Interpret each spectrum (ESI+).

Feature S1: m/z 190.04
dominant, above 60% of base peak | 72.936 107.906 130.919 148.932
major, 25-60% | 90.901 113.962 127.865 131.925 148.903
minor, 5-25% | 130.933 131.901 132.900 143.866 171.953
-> Likely inorganic or metal-containing ion. Confidence 0.80. RT 1192 s.

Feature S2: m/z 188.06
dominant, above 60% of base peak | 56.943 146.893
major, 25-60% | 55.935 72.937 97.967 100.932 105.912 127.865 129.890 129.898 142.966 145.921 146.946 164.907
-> Likely inorganic or metal-containing ion. A better scan would help confirm this. Confidence 0.78. RT 1192 s.

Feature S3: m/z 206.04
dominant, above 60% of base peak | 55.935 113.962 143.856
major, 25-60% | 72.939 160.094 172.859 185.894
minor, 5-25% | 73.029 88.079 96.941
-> Likely inorganic or metal-containing ion. Confidence 0.80. RT 1192 s.

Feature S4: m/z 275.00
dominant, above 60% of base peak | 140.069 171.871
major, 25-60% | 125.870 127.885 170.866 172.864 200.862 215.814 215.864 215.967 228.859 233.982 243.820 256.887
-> Likely inorganic or metal-containing ion. Confidence 0.80. RT 1191 s.

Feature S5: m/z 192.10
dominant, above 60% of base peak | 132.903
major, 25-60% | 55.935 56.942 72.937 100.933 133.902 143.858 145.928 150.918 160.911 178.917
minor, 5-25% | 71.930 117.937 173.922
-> Likely inorganic or metal-containing ion. A better scan would help confirm this. Confidence 0.78. RT 1192 s.

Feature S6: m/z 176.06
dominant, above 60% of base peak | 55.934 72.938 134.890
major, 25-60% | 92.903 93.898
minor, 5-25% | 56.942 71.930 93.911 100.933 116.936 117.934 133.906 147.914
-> Likely inorganic or metal-containing ion. Confidence 0.80. RT 1192 s.

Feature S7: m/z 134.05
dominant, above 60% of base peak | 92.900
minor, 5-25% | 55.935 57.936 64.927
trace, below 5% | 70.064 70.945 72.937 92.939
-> Likely inorganic or metal-containing ion. Confidence 0.80. RT 1192 s.

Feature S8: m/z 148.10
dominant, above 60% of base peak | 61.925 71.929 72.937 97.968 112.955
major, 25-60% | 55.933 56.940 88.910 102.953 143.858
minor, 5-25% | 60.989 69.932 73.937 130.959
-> Likely inorganic or metal-containing ion. Confidence 0.80. RT 1192 s.

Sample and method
Species: Mus musculus
MS platform: ABI Sciex 5600 TripleTOF
Treatment: none (chow diet)
Material: serum
Genotype: Ahr heterozygous (Ahr+/-)
Sample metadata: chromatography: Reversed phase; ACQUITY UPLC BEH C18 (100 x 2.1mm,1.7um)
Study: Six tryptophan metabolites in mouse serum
